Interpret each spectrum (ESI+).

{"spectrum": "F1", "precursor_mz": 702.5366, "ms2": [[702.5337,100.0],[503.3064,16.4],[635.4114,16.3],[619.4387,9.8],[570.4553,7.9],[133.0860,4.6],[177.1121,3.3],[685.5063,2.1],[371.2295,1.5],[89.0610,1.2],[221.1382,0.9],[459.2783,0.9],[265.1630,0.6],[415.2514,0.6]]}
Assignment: Tentative composition C35H76NO12+. tR 112 s.

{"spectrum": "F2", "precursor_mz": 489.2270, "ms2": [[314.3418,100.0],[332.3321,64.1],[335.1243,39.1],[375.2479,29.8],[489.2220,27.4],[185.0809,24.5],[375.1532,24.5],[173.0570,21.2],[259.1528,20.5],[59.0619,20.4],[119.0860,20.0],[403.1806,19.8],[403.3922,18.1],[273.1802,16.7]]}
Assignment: Small ions: 119.0860 C9H11+. tR 90 s.

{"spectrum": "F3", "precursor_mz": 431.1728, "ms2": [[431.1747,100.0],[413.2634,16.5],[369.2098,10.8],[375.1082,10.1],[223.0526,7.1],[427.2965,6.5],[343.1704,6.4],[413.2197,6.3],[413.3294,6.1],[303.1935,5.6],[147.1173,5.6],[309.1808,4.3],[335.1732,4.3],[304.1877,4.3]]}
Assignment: Small ions: 147.1173 C11H15+. tR 88 s.

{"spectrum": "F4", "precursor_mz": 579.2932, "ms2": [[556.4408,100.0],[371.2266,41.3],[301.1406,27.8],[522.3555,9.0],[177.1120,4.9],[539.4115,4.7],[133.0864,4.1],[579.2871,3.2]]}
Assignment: Tentative composition C32H44NaO8+. Much of the strong signal is not assigned to this ion. tR 91 s.

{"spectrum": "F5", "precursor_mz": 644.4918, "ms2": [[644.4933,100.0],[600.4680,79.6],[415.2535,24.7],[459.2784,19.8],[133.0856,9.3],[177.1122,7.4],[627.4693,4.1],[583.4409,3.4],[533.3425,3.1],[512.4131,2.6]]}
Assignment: Ion C32H70NO11+, likely [M+NH4]+ of C32H66O11; structure open. tR 96 s.

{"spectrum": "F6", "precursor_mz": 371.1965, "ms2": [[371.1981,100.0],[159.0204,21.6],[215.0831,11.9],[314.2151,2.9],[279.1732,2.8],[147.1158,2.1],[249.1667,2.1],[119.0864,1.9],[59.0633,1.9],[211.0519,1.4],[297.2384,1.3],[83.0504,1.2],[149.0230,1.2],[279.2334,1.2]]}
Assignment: Small ions: 119.0864 C9H11+, 83.0504 C5H7O+. tR 77 s.

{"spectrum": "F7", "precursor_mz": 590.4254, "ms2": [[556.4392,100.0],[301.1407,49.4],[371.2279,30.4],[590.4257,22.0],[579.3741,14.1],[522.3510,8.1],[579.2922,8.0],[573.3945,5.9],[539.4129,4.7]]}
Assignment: Tentative composition C31H60NO9+. This scan alone may not settle the call. Much of the strong signal is not assigned to this ion. tR 91 s.

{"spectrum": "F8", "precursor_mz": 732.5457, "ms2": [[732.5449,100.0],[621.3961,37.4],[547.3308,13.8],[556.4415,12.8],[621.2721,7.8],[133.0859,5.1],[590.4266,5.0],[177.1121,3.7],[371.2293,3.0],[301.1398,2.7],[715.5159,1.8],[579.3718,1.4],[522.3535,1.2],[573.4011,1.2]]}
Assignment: Tentative composition C36H78NO13+. tR 91 s.

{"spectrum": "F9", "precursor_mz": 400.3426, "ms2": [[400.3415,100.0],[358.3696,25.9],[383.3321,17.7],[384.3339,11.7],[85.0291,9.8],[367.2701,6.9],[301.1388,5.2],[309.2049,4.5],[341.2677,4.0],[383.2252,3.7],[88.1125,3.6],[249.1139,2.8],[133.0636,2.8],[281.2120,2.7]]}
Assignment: The ion is C23H46NO4+. This scan alone may not settle the call. tR 82 s.

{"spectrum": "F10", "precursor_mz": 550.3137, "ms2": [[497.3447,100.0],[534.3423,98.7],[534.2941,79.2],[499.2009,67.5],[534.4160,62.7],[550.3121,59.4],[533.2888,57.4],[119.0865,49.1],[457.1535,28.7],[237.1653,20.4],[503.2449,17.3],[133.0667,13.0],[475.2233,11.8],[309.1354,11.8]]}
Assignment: Precursor loses NH3 to 533.2888. Small ions: 119.0865 C9H11+. tR 98 s.

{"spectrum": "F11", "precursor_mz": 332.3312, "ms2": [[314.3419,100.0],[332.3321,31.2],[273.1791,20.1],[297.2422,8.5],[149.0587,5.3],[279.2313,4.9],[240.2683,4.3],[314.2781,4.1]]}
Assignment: Tentative composition C23H42N+. Much of the strong signal is not assigned to this ion. tR 90 s.

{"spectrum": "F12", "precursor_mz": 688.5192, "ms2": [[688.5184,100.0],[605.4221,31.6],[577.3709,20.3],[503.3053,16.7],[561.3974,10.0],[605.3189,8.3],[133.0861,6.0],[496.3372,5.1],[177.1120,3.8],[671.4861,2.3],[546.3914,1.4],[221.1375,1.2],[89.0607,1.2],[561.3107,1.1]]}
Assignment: Ion C34H74NO12+, likely [M+NH4]+ of C34H70O12; structure open. tR 94 s.

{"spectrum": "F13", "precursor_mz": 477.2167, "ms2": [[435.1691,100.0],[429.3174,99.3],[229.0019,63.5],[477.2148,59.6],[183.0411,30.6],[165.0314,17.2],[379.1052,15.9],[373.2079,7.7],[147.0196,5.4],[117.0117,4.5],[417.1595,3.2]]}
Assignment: Tentative composition C22H39O7P2+. This scan alone may not settle the call. Estimated probability 0.73. tR 103 s.
Assigned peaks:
  m/z 477.2148 precursor
  m/z 435.1691 C19H33O7P2+ (C3H6 lost)
  m/z 379.1052 C15H25O7P2+ (C7H14 lost)
  m/z 373.2079 C19H35O3P2+
  m/z 229.0019 C5H11O6P2+
  m/z 165.0314 C5H10O4P+
  m/z 147.0196 C5H8O3P+

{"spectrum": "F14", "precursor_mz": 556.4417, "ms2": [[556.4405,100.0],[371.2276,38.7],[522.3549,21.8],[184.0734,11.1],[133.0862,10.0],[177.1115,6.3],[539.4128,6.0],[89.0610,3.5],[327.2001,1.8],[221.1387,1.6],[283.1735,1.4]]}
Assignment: Tentatively Octaethylene glycol monododecyl ether, CCCCCCCCCCCCOCCOCCOCCOCCOCCOCCOCCOCCO or a related isomer (C28H58O9, [M+NH4]+). Class: Organooxygen compounds. Estimated probability 0.68. tR 90 s.
Assigned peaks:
  m/z 556.4405 precursor
  m/z 539.4128 C28H59O9+ (NH3 lost)
  m/z 371.2276 C16H35O9+
  m/z 327.2001 C14H31O8+
  m/z 221.1387 C10H21O5+
  m/z 177.1115 C8H17O4+
  m/z 133.0862 C6H13O3+
  m/z 89.0610 C4H9O2+
Ranked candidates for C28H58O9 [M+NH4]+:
  Octaethylene glycol monododecyl ether, CCCCCCCCCCCCOCCOCCOCCOCCOCCOCCOCCOCCO, p=0.68
  none of these, p=0.32

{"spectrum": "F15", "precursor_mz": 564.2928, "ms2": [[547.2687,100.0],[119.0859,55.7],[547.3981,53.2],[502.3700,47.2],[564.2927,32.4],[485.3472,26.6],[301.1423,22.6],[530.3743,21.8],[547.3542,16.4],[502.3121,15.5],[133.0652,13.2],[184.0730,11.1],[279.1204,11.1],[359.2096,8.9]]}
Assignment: Precursor loses NH3 to 547.2687. Small ions: 119.0859 C9H11+. tR 85 s.

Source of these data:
Source: Mus musculus
Sample: genotype: ABCA1/ABCG1 double knockout, RPE specific (Tyrosinase Cre); material: retinal tissue; sex: male; time: 1 year old; method: QTOF positive mode
Data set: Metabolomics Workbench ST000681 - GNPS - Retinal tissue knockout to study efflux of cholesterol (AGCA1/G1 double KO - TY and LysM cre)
